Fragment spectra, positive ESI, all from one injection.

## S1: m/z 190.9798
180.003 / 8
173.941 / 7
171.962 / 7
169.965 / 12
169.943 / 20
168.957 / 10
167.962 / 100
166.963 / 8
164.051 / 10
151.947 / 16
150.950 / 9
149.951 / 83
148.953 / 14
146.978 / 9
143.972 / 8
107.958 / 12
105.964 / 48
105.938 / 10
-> Reads as inorganic or metal-containing ion. Retention 190 s.

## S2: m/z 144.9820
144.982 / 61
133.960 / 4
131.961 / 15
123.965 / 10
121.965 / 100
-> Reads as inorganic or metal-containing ion. Retention 189 s.

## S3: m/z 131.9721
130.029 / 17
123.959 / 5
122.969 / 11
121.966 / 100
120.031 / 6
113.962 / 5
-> Reads as inorganic or metal-containing ion. Retention 187 s.

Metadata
Organism: Citrus sinensis
Mass spectrometer: maXis 4G
Preparation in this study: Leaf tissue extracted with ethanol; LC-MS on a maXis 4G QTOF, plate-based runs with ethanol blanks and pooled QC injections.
Strain: Valencia orange
Material: leaf
Extract: ethanol
Project: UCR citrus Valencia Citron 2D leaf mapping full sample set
